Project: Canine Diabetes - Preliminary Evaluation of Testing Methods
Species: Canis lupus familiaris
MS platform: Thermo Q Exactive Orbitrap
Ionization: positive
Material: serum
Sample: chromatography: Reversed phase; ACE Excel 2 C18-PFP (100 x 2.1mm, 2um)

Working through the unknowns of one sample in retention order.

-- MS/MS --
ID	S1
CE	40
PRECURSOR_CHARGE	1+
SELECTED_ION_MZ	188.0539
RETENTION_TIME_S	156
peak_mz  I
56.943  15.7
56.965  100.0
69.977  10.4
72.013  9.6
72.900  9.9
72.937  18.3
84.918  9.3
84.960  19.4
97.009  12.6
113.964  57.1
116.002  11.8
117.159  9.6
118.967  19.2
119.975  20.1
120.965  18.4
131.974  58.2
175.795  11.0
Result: Tentative composition C6H7N5NaO+. Another ion of the same compound would help confirm this. Much of the strong signal is not assigned to this ion.

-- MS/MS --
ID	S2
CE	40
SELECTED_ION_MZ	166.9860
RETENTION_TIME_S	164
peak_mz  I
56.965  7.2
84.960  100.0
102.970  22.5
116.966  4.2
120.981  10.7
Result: Likely inorganic or metal-containing ion. Confidence 0.80. The spectrum may be mixed.

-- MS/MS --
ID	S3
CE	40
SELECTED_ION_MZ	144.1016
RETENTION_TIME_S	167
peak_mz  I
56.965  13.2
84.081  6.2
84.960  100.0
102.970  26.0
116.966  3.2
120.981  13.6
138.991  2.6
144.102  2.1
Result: Tentative composition C7H14NO2+. The call may need more than this one scan. Much of the strong signal is not assigned to this ion. The spectrum may be mixed.

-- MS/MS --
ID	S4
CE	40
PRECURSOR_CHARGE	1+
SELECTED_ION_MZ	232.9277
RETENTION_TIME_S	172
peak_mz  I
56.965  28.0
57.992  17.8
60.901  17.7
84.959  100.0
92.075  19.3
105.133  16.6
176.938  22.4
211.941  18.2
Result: Likely inorganic or metal-containing ion. This scan alone may not settle the call. Confidence 0.78.

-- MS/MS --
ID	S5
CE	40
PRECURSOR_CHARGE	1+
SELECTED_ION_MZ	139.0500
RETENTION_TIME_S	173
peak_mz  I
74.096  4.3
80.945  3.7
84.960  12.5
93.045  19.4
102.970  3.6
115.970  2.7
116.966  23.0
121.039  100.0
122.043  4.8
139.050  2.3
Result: [M+H]+ of C6H6N2O2; best candidate, uncertain: Urocanic acid, O=C(O)C=Cc1cnc[nH]1. Another ion of the same compound would help confirm this. Confidence 0.51.

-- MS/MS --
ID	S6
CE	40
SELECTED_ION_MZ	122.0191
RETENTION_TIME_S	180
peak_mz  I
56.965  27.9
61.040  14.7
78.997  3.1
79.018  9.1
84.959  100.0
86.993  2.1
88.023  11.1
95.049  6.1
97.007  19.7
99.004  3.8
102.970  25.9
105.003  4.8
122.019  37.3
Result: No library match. No confident formula.

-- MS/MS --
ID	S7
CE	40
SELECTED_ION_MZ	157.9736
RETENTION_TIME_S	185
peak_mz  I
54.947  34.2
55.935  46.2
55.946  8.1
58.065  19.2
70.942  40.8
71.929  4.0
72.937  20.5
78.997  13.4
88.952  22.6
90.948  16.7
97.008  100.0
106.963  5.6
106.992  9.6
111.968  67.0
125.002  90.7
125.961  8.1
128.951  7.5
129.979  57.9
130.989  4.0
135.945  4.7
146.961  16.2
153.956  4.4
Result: Likely inorganic or metal-containing ion. Confidence 0.80. The spectrum may be mixed.

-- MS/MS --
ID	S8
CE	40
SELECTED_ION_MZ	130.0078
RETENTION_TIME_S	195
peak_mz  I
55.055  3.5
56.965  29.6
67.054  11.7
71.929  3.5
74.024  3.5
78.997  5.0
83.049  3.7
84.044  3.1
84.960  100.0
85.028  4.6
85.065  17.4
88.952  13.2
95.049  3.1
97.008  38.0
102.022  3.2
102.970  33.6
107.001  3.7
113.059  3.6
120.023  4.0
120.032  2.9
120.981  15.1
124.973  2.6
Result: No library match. No confident formula. The spectrum may be mixed.

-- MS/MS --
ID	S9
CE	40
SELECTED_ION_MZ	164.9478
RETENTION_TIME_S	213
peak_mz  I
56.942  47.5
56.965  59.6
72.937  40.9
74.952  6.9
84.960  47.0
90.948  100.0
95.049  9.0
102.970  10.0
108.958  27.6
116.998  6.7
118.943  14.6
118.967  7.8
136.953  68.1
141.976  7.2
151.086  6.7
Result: Likely inorganic or metal-containing ion. Confidence 0.80.

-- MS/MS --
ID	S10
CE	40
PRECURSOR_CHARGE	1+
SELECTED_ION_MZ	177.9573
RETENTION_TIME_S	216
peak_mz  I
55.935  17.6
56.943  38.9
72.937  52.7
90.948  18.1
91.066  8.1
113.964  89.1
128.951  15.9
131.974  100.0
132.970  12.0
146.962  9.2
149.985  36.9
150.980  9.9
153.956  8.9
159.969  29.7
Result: Likely inorganic or metal-containing ion. Confidence 0.80. The spectrum may be mixed.

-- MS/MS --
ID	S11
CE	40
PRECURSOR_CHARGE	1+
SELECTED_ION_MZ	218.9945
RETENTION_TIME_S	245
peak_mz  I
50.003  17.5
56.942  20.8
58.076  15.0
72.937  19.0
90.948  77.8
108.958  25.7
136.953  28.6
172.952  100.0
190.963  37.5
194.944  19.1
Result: Likely inorganic or metal-containing ion. Confidence 0.80.

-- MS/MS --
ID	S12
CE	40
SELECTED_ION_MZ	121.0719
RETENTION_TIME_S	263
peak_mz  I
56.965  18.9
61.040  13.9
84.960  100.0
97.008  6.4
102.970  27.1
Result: Tentative composition C2H9N4O2+. The call may need more than this one scan. Much of the strong signal is not assigned to this ion. The spectrum may be mixed.

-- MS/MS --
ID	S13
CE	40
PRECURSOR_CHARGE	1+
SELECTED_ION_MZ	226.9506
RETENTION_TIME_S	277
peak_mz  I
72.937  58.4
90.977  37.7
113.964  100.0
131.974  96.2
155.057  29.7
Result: Likely inorganic or metal-containing ion. Confidence 0.80. The spectrum may be mixed.

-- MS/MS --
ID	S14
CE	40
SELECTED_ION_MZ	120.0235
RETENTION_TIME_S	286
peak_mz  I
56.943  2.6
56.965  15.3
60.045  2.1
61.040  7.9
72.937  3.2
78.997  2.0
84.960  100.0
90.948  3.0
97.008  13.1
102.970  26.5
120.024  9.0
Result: Likely inorganic or metal-containing ion. Confidence 0.80.

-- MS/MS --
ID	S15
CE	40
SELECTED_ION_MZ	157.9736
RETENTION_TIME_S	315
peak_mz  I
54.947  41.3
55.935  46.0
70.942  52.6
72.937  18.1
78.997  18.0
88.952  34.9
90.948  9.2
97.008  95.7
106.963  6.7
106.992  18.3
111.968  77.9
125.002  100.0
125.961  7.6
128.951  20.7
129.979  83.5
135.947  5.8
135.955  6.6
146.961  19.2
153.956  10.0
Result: Likely inorganic or metal-containing ion. Confidence 0.80. The spectrum may be mixed.

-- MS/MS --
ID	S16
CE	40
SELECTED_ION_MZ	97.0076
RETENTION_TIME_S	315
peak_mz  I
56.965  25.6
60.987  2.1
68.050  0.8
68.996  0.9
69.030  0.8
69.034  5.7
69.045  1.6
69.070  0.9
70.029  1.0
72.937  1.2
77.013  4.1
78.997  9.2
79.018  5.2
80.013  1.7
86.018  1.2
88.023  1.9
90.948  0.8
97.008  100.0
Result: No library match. No confident formula. Mass differences fit H2O to 78.997. The spectrum may be mixed.

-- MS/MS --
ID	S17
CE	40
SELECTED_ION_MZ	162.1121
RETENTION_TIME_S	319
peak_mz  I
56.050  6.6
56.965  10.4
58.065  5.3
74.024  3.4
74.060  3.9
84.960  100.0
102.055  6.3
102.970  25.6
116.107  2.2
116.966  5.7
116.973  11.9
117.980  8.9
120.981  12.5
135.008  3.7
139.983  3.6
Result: Tentative composition C7H16NO3+. The call may need more than this one scan. Much of the strong signal is not assigned to this ion. The spectrum may be mixed.

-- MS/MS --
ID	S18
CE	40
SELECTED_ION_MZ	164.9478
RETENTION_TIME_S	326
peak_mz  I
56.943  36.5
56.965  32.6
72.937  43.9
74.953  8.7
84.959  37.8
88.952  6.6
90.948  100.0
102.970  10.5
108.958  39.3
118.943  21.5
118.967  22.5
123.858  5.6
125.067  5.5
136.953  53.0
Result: Likely inorganic or metal-containing ion. Confidence 0.80.

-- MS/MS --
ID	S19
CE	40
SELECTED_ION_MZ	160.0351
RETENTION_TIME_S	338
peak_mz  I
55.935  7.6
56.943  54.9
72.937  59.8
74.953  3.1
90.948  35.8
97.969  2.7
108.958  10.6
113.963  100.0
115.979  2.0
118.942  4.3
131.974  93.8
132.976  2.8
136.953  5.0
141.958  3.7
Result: Likely inorganic or metal-containing ion. Confidence 0.80. The spectrum may be mixed.

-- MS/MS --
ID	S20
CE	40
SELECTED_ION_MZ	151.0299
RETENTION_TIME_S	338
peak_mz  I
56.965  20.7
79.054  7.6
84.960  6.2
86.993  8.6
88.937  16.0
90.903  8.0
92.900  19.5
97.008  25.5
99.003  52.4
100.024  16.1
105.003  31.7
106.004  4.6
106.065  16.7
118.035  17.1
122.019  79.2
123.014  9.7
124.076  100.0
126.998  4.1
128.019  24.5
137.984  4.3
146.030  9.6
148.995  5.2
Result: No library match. No confident formula.

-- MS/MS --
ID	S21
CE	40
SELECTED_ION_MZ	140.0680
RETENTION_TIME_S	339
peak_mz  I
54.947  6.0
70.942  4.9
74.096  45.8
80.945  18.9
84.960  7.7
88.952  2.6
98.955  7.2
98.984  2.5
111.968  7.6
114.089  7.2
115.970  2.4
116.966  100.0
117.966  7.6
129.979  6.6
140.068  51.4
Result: Likely inorganic or metal-containing ion. Confidence 0.80.

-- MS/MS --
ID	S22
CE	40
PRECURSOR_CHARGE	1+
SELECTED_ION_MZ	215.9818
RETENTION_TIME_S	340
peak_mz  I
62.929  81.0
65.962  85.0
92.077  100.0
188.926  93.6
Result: Likely inorganic or metal-containing ion. Confidence 0.65.
